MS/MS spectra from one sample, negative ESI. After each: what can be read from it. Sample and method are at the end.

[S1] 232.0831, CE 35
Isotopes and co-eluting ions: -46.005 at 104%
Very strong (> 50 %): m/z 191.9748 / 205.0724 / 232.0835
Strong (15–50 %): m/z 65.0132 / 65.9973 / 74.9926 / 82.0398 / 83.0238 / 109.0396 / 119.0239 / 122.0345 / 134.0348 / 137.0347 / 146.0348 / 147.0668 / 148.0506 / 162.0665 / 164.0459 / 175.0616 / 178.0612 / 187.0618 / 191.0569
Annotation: Low-mass fragments fit 122.0345 C5H4N3O-, 109.0396 C5H5N2O-, 83.0238 C3H3N2O-, 82.0398 C3H4N3-. Retention time: 23.8 min.

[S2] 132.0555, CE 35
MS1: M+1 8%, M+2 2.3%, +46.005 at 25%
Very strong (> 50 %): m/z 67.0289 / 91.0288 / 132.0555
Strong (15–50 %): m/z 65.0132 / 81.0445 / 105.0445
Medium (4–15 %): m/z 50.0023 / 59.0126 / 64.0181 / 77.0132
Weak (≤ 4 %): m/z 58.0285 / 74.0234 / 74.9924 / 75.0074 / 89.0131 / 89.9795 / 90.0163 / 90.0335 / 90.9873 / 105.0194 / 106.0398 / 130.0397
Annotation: Mass differences fit HCN to 105.0445. Low-mass fragments fit 105.0445 C6H5N2-, 91.0288 C5H3N2-. Retention time: 23.9 min.

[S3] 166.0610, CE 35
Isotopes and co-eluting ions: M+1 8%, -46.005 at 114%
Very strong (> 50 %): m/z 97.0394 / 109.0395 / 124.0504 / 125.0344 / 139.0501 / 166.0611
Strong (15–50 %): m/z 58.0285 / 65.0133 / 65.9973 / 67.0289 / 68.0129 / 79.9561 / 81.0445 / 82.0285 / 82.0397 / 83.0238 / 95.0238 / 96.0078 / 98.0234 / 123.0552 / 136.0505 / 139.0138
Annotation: Mass differences fit HCN to 139.0501, CH2O to 136.0505, C2H2O to 124.0504, HNCO to 123.0552. Low-mass fragments fit 139.0501 C6H7N2O2-, 125.0344 C5H5N2O2-, 124.0504 C5H6N3O-, 123.0552 C6H7N2O-, 109.0395 C5H5N2O-, 98.0234 C4H4NO2-, 97.0394 C4H5N2O-, 96.0078 C4H2NO2-, 95.0238 C4H3N2O-, 83.0238 C3H3N2O-, 82.0397 C3H4N3-, 82.0285 C4H4NO-, 81.0445 C4H5N2-. Retention time: 23.9 min.

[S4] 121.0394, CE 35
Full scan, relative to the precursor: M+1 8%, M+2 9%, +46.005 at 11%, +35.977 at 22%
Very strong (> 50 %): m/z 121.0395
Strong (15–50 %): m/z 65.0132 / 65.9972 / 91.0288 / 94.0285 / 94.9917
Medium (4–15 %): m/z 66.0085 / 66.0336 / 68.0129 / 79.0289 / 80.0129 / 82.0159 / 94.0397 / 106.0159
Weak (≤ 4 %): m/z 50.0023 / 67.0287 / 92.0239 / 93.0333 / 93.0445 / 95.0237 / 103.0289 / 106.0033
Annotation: Mass differences fit HCN to 94.0285, CH2O to 91.0288, C2H2O to 79.0289. Low-mass fragments fit 95.0237 C4H3N2O-, 94.0285 C5H4NO-, 93.0445 C5H5N2-, 93.0333 C6H5O-, 91.0288 C5H3N2-, 80.0129 C4H2NO-, 79.0289 C4H3N2-. Retention time: 23.9 min.

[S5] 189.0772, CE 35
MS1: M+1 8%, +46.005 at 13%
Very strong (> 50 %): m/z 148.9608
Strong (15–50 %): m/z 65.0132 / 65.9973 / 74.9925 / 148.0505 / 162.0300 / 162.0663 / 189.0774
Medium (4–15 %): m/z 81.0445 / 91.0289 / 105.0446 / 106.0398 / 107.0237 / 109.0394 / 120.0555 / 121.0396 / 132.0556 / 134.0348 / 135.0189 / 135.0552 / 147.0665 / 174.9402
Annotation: Best ion formula, uncertain: C9H9N4O-. Another ion of the same compound would help confirm this. Retention time: 23.9 min.
Annotated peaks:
- 189.0774 precursor
- 162.0663 C8H8N3O- loss of HCN
- 148.0505 C7H6N3O- loss of C2H3N
- 147.0665 C7H7N4- loss of C2H2O
- 135.0552 C7H7N2O- loss of C2H2N2
- 134.0348 C6H4N3O- loss of C3H5N
- 132.0556 C7H6N3- loss of C2H3NO
- 121.0396 C6H5N2O- loss of C3H4N2
- 120.0555 C6H6N3- loss of C3H3NO
- 109.0394 C5H5N2O- loss of C4H4N2
- 107.0237 C5H3N2O- loss of C4H6N2
- 106.0398 C5H4N3- loss of C4H5NO
- 105.0446 C6H5N2- loss of C3H4N2O
- 91.0289 C5H3N2- loss of C4H6N2O
- 81.0445 C4H5N2-
- 65.9973 C3NO-
- 65.0132 C3HN2-

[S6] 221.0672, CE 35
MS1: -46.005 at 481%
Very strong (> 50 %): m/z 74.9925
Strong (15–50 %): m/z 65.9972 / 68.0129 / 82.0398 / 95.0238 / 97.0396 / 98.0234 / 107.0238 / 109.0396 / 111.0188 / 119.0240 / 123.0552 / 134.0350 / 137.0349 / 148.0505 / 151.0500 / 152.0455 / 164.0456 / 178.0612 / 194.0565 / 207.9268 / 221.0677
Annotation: Low-mass fragments fit 123.0552 C6H7N2O-, 111.0188 C4H3N2O2-, 109.0396 C5H5N2O-, 98.0234 C4H4NO2-, 97.0396 C4H5N2O-, 95.0238 C4H3N2O-, 82.0398 C3H4N3-. Retention time: 23.9 min.

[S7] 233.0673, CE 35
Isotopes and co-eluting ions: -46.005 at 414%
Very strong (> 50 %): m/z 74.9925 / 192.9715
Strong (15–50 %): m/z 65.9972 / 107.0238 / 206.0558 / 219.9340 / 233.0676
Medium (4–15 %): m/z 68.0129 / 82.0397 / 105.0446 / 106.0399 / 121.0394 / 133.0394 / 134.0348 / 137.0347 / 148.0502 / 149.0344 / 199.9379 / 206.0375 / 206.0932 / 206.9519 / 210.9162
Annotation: Low-mass fragments fit 106.0399 C5H4N3-, 105.0446 C6H5N2-, 82.0397 C3H4N3-. Retention time: 24.0 min.

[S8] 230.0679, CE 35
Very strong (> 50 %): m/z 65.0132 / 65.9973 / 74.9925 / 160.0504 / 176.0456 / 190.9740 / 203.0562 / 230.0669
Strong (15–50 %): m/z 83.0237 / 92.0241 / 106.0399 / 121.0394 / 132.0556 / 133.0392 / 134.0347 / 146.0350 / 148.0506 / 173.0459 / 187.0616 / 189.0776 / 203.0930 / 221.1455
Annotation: Mass differences fit HCN to 203.0562, HNCO to 187.0616. Low-mass fragments fit 132.0556 C7H6N3-, 106.0399 C5H4N3-, 92.0241 C4H2N3-. The spectrum may be mixed. Retention time: 24.0 min.

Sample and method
Acquired on: Q Exactive
This injection: treatment: 13C7,15N-labelled homarine; method: HILIC negative mode DDA; latitude and longitude as deposited: 48.15 N, 123.01 W; dose: 90 nM; time: 48 hours; setting: Puget Sound seawater, 8 m depth, summer; material: marine particulate matter on filter
Title: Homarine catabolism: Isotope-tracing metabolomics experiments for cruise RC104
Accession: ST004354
